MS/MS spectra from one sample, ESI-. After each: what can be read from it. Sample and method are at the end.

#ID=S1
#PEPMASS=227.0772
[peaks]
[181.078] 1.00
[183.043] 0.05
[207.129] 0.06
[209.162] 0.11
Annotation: Ion formula probably C7H15O8-. Another ion of the same compound would help confirm this. Some main peaks are unassigned, so the spectrum may be mixed. RT = 4070 s Energy setting: 35.

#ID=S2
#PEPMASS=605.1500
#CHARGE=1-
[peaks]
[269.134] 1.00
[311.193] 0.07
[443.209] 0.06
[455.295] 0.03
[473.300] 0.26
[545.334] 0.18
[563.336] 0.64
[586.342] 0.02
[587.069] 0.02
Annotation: Ion formula probably C28H29O15-. A better scan would help confirm this. Some main peaks are unassigned, so the spectrum may be mixed. RT = 4092 s Energy setting: 35.

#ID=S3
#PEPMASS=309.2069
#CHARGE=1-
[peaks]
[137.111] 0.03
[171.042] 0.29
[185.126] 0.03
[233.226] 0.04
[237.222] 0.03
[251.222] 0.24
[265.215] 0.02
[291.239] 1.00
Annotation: Composition C18H29O4-; not identified further. A better scan would help confirm this. Some main peaks are unassigned, so the spectrum may be mixed. RT = 4034 s Energy setting: 35.

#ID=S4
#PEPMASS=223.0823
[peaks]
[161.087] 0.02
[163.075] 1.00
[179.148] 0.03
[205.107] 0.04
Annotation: Ion formula probably C8H15O7-. A better scan would help confirm this. Some main peaks are unassigned, so the spectrum may be mixed. RT = 4081 s Energy setting: 35.

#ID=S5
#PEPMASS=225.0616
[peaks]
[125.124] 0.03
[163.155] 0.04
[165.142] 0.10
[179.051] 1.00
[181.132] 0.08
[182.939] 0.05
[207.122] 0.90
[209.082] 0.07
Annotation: Ion formula probably C7H13O8-. Some main peaks are unassigned, so the spectrum may be mixed. RT = 4052 s Energy setting: 35.

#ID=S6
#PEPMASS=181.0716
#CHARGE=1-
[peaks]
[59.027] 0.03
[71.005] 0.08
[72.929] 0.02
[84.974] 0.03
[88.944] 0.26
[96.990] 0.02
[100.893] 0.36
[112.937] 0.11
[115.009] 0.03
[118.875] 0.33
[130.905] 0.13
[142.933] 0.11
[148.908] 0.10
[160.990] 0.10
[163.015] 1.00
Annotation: Ion formula probably C6H13O6-. A better scan would help confirm this. Some main peaks are unassigned, so the spectrum may be mixed. RT = 4065 s Energy setting: 35.

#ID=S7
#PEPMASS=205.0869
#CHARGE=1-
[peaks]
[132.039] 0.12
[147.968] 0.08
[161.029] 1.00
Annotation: Ion formula probably C12H13O3-. Some main peaks are unassigned, so the spectrum may be mixed. RT = 4040 s Energy setting: 35.

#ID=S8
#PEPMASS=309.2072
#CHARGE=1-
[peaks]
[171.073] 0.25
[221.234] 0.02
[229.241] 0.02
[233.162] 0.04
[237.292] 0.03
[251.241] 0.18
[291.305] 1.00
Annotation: Composition C18H29O4-; not identified further. A better scan would help confirm this. Some main peaks are unassigned, so the spectrum may be mixed. RT = 4030 s Energy setting: 35.

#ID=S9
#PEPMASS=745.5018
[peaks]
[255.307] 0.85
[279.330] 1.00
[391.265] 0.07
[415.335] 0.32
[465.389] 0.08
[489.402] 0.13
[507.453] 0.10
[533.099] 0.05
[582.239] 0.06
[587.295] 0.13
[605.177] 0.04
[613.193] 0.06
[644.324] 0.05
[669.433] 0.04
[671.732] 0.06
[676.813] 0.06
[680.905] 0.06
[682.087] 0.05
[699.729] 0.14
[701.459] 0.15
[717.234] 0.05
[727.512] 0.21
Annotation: Ion formula probably C40H74O10P-. Some main peaks are unassigned, so the spectrum may be mixed. RT = 4054 s Energy setting: 35.

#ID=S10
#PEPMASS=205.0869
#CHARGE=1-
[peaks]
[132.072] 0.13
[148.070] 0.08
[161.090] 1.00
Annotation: Ion formula probably C12H13O3-. A better scan would help confirm this. Some main peaks are unassigned, so the spectrum may be mixed. RT = 4044 s Energy setting: 35.

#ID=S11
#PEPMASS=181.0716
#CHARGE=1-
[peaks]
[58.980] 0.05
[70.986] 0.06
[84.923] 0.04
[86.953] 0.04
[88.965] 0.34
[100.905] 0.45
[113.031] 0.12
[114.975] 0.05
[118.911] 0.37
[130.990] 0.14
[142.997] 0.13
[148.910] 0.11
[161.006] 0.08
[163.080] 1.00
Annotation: Ion formula probably C6H13O6-. Some main peaks are unassigned, so the spectrum may be mixed. RT = 4039 s Energy setting: 35.

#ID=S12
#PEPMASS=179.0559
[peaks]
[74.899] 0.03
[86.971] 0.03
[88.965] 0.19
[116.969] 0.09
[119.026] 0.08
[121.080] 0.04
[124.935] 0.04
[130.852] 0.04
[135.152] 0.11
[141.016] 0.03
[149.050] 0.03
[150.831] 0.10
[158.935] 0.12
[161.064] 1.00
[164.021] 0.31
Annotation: Ion formula probably C6H11O6-. Some main peaks are unassigned, so the spectrum may be mixed. RT = 4061 s Energy setting: 35.

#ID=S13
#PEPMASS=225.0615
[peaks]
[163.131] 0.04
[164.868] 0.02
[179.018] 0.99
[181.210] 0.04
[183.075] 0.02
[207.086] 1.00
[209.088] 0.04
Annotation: Ion formula probably C7H13O8-. Another ion of the same compound would help confirm this. Some main peaks are unassigned, so the spectrum may be mixed. RT = 4080 s Energy setting: 35.

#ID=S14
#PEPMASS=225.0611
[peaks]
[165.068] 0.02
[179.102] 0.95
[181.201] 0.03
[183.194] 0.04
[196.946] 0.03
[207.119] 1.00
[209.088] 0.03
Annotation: Ion formula probably C7H13O8-. Another ion of the same compound would help confirm this. Some main peaks are unassigned, so the spectrum may be mixed. RT = 4086 s Energy setting: 35.

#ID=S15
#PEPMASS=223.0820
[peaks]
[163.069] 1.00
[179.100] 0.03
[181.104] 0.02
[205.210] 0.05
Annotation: Ion formula probably C8H15O7-. A better scan would help confirm this. Some main peaks are unassigned, so the spectrum may be mixed. RT = 4083 s Energy setting: 35.

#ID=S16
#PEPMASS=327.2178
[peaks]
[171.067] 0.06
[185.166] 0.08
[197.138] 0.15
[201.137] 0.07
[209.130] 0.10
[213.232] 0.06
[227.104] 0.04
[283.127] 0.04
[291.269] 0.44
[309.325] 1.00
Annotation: Composition C18H31O5-; not identified further. A better scan would help confirm this. Some main peaks are unassigned, so the spectrum may be mixed. RT = 4020 s Energy setting: 35.

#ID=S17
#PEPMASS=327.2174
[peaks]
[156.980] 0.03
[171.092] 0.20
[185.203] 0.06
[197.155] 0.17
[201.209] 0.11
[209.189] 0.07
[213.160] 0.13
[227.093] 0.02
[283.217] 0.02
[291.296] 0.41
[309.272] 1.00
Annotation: Composition C18H31O5-; not identified further. A better scan would help confirm this. Some main peaks are unassigned, so the spectrum may be mixed. RT = 4024 s Energy setting: 35.

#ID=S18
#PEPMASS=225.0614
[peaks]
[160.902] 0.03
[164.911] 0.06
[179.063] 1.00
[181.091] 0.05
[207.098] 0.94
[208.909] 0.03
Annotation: Composition C7H13O8-; not identified further. A better scan would help confirm this. Some main peaks are unassigned, so the spectrum may be mixed. RT = 4004 s Energy setting: 35.

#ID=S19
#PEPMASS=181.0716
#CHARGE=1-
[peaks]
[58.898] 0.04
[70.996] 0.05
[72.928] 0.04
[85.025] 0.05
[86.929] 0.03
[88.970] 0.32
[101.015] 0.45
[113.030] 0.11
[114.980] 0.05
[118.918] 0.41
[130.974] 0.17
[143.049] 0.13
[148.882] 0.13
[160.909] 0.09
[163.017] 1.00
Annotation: Ion formula probably C6H13O6-. Some main peaks are unassigned, so the spectrum may be mixed. RT = 4034 s Energy setting: 35.

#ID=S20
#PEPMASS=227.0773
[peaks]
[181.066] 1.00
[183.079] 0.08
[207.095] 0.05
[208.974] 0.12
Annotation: Ion formula probably C7H15O8-. Another ion of the same compound would help confirm this. Some main peaks are unassigned, so the spectrum may be mixed. RT = 4062 s Energy setting: 35.

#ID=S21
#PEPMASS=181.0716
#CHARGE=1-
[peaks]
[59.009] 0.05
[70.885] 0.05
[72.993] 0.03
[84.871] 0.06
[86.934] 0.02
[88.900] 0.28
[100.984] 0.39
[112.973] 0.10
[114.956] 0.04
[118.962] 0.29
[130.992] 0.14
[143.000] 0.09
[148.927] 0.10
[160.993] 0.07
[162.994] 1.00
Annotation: Ion formula probably C6H13O6-. Some main peaks are unassigned, so the spectrum may be mixed. RT = 4092 s Energy setting: 35.

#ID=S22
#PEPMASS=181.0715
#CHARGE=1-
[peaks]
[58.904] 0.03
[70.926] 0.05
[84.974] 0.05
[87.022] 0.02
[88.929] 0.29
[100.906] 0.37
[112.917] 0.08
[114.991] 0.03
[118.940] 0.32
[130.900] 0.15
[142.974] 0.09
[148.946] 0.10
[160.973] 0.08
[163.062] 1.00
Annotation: Ion formula probably C6H13O6-. Some main peaks are unassigned, so the spectrum may be mixed. RT = 4061 s Energy setting: 35.

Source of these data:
Listed for the study as a whole: Petroselinum crispum, blank sample
Acquired on: LTQ-FT (Thermo Fisher Scientific)
This injection: cultivar: Paramount; tissue: shoot; treatment: cultivation shelf grown; organism: Petroselinum crispum
Dataset: LC-MS analysis of parsley
